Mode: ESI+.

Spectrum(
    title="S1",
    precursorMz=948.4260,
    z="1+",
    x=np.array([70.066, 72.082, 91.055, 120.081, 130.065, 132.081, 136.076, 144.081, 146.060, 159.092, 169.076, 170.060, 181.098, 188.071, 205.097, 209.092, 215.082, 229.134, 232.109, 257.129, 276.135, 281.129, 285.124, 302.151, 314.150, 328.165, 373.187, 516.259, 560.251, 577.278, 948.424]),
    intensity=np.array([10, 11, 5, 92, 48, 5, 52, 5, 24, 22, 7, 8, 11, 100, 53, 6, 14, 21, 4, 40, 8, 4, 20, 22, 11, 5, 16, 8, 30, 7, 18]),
    annotation=["C4H8N+", "C4H10N+", "C7H7+", "C8H10N+", "C9H8N+", "C9H10N+", "C8H10NO+", "C10H10N+", "C9H8NO+", "C10H11N2+", "C11H9N2+", "C11H8NO+", "C9H13N2O2+", "C11H10NO2+", "C11H13N2O2+", "C10H13N2O3+", "C12H11N2O2+", "C14H17N2O+", "C12H14N3O2+", "C15H17N2O2+", "C14H18N3O3+", "C17H17N2O2+", "C16H17N2O3+", "C16H20N3O3+", "C17H20N3O3+", "", "", "", "", "", "C49H58N9O11+ precursor"]
)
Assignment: Likely formula C49H57N9O11 ([M+H]+, ion C49H58N9O11+). Elutes at 142 s.

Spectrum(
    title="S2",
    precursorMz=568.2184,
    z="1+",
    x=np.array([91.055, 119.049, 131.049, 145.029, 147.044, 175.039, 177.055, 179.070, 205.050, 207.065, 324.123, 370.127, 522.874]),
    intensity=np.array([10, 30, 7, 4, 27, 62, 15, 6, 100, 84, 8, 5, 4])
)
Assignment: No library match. Candidate ion formulas, none certain: C30H34NO10+ 0.46. By mass alone: 91.055 C7H7+. Elutes at 148 s.

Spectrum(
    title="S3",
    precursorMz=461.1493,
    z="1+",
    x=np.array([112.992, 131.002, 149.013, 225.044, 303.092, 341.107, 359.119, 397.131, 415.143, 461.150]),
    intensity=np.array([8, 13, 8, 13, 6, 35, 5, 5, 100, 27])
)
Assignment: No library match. Candidate ion formulas, none certain: C21H25N4O6S+ 0.30. Losses from the precursor: CH2O2 to 415.143. Elutes at 141 s.

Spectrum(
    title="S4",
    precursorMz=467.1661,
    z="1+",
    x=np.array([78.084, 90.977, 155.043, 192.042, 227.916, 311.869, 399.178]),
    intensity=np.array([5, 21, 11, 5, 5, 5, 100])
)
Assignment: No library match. Candidate ion formulas, none certain: C21H27N2O10+ 0.12. Elutes at 143 s.

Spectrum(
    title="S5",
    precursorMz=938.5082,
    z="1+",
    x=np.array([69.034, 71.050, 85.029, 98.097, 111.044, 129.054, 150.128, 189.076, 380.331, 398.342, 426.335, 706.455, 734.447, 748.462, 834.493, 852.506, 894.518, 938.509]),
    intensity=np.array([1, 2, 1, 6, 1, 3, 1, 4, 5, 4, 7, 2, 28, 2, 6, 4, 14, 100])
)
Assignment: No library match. No formula scored well. Losses from the precursor: CO2 to 894.518. By mass alone: 98.097 C6H12N+, 85.029 C4H5O2+, 71.050 C4H7O+. Elutes at 136 s.

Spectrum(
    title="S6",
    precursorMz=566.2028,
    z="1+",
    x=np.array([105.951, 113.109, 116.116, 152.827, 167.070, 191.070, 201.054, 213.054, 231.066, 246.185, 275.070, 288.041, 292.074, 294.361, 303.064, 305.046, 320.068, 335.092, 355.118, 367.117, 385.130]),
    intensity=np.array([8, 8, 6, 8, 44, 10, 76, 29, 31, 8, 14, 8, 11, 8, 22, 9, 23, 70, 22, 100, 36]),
    annotation=["", "", "", "", "C9H11O3+", "C11H11O3+", "C12H9O3+", "C13H9O3+", "C13H11O4+", "C16H24NO+", "C18H11O3+", "", "C18H12O4+•", "", "C19H11O4+", "", "C19H12O5+•", "C20H15O5+", "C20H19O6+", "C21H19O6+", "C21H21O7+"]
)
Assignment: Tentative composition C30H32NO10+. Elutes at 126 s.

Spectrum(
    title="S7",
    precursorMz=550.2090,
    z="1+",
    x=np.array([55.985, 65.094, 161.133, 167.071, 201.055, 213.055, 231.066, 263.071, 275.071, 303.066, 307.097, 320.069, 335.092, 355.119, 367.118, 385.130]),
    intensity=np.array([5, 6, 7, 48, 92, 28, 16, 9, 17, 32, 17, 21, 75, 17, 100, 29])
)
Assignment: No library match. Candidate ion formulas, none certain: C30H32NO9+ 0.14. By mass alone: 161.133 C12H17+. Elutes at 158 s.

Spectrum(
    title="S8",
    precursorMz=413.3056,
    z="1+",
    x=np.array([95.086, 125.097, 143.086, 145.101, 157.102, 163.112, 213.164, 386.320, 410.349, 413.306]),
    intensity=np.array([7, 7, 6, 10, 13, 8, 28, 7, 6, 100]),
    annotation=["C7H11+", "C8H13O+", "C11H11+", "C11H13+", "C12H13+", "C11H15O+", "C16H21+", "", "", "C27H41O3+ precursor"]
)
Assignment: Tentative composition C27H41O3+. Elutes at 147 s.
Ranked candidates: CC(=O)OC1CCC2(C)C(=CCC3C2CCC2(C)C3CC3CCCCC32C(C)=O)C1 as [M+H]+ 18%; CC(C)CC1(O)CC(C)C2C1C(=O)C1C3C(O)C(O)C4CC(O)CCC4(C)C3CCC12C as [M+H-2H2O]+ 11%; CC(=O)OC1CCC2(C)C(=CCC3C2CCC2(C)C(C(C)=O)CC(CC4CC4)C32)C1 as [M+H]+ 9%; Yuccagenin, CC1CCC2(OC1)OC1CC3C4CC=C5CC(O)C(O)CC5(C)C4CCC3(C)C1C2C as [M+H-H2O]+ 5%; none of these 57%

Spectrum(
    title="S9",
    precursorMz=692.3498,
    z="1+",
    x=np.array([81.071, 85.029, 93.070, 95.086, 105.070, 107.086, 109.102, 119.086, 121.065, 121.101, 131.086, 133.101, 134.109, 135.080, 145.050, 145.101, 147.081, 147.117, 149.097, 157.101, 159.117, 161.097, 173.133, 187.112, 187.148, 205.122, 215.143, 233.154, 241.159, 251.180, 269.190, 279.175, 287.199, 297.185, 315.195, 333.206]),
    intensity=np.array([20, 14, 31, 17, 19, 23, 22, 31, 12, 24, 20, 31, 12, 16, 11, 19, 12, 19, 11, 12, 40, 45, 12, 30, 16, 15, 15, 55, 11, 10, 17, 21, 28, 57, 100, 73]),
    annotation=["C6H9+", "C4H5O2+", "C7H9+", "C7H11+", "C8H9+", "C8H11+", "C8H13+", "C9H11+", "C8H9O+", "C9H13+", "C10H11+", "C10H13+", "C10H14+•", "C9H11O+", "C6H9O4+", "C11H13+", "C10H11O+", "C11H15+", "C10H13O+", "C12H13+", "C12H15+", "C11H13O+", "C13H17+", "C13H15O+", "C14H19+", "C13H17O2+", "C15H19O+", "C15H21O2+", "C17H21O+", "C19H23+", "C19H25O+", "C20H23O+", "", "C20H25O2+", "C20H27O3+", "C20H29O4+"]
)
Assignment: Tentative composition C32H54NO15+. Elutes at 138 s.

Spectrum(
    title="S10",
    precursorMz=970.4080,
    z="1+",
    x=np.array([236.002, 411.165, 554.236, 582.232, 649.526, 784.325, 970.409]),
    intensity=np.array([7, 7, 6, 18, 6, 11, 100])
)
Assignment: Likely formula C49H57N9O11 ([M+Na]+, ion C49H57N9NaO11+). This ion alone may not settle the call. Elutes at 142 s.

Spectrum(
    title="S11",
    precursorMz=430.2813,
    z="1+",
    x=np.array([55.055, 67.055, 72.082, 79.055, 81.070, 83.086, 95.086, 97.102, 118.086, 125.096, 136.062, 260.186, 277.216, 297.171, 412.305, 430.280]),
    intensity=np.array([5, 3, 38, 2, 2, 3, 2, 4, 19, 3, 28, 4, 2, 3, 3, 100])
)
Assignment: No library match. No formula scored well. By mass alone: 118.086 C5H12NO2+, 97.102 C7H13+, 83.086 C6H11+, 81.070 C6H9+, 72.082 C4H10N+, 67.055 C5H7+, 55.055 C4H7+. Elutes at 155 s.

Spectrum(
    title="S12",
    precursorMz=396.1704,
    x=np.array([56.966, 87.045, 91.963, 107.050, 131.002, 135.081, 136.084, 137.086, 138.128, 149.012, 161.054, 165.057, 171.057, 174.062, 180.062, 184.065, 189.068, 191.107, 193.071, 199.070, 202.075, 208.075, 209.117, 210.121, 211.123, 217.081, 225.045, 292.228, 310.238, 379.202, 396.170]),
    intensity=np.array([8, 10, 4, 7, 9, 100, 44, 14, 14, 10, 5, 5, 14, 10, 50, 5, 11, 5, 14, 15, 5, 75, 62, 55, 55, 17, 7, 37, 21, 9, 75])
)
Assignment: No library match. No formula scored well. By mass alone: 138.128 C9H16N+, 107.050 C7H7O+, 87.045 C4H7O2+. Elutes at 142 s.

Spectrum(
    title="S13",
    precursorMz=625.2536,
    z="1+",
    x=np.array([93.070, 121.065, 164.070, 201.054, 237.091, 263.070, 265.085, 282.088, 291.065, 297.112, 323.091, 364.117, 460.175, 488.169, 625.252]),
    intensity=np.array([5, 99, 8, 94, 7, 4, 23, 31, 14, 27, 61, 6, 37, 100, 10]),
    annotation=["C7H9+", "C8H9O+", "C9H10NO2+", "C12H9O3+", "C16H13O2+", "C17H11O3+", "C17H13O3+", "C17H14O4+•", "C18H11O4+", "C18H17O4+", "C19H15O5+", "C21H18NO5+", "C27H26NO6+", "C28H26NO7+", "C36H37N2O8+ precursor"]
)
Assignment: [M+H]+ of C36H36N2O8; a weak lead is Cannabisin D, COc1cc(C2c3cc(O)c(OC)cc3C=C(C(=O)NCCc3ccc(O)cc3)C2C(=O)NCCc2ccc(O)cc2)ccc1O or something close to it. Elutes at 137 s.
Ranked candidates for C36H36N2O8 [M+H]+: Cannabisin D, COc1cc(C2c3cc(O)c(OC)cc3C=C(C(=O)NCCc3ccc(O)cc3)C2C(=O)NCCc2ccc(O)cc2)ccc1O 32%; COc1cc(C2c3cc(O)c(OC)cc3C(=CC(=O)NCCc3ccc(O)cc3)C2C(=O)NCCc2ccc(O)cc2)ccc1O 8%; Grossamide or its isomer, COc1cc(C2Oc3c(OC)cc(C=CC(=O)NCCc4ccc(O)cc4)cc3C2C(=O)NCCc2ccc(O)cc2)ccc1O 6%; Heliotropamide, COc1cc(C=C2C(=O)N(CCc3ccc(O)cc3)C(c3ccc(O)c(OC)c3)C2C(=O)NCCc2ccc(O)cc2)ccc1O 3%; COc1cc(C=C(C(=O)NCCc2ccc(O)cc2)C(=Cc2ccc(O)c(OC)c2)C(=O)NCCc2ccc(O)cc2)ccc1O 3%; none of these 48%

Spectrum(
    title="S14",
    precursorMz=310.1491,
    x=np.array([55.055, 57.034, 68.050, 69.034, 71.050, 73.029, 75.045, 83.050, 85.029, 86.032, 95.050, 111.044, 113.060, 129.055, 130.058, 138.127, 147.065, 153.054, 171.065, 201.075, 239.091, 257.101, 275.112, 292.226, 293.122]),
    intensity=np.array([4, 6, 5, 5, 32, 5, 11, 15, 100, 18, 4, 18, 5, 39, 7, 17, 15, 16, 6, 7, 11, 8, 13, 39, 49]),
    annotation=["C4H7+", "C3H5O+", "C4H6N+", "C4H5O+", "C4H7O+", "C3H5O2+", "C3H7O2+", "C5H7O+", "C4H5O2+", "", "C6H7O+", "C6H7O2+", "C6H9O2+", "C6H9O3+", "", "C9H16N+", "C6H11O4+", "C8H9O3+", "", "C9H13O5+", "C12H15O5+ (H9NO3 lost)", "C12H17O6+ (2 H2O + NH3 lost)", "C12H19O7+ (H2O + NH3 lost)", "", "C12H21O8+ (NH3 lost)"]
)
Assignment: Tentative composition C12H24NO8+. This ion alone may not settle the call. Elutes at 130 s.

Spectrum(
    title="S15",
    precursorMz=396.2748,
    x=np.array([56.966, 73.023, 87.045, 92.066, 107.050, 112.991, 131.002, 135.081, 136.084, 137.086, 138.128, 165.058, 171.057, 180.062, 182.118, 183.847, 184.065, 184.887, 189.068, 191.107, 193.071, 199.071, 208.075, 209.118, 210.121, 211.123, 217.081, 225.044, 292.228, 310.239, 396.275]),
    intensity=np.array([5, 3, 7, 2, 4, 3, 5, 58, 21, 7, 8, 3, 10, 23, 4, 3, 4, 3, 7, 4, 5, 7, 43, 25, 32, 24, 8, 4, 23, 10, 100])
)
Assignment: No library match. No formula scored well. By mass alone: 138.128 C9H16N+, 107.050 C7H7O+, 87.045 C4H7O2+. Elutes at 142 s.

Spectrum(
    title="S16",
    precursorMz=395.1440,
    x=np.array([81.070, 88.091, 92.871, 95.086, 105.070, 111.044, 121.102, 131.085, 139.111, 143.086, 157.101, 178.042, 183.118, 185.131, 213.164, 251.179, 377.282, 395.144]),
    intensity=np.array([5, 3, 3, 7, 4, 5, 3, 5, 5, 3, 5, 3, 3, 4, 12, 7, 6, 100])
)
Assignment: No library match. No formula scored well. By mass alone: 143.086 C11H11+, 131.085 C10H11+, 121.102 C9H13+, 105.070 C8H9+, 95.086 C7H11+, 81.070 C6H9+. Elutes at 128 s.

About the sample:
Source: Solanum tuberosum
Instrument: Orbitrap
Study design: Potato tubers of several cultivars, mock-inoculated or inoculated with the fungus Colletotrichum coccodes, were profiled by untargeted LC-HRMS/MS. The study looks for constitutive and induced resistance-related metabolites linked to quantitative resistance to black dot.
Material: tuber skin (periderm)
Extract: methanol with 1% acetic acid
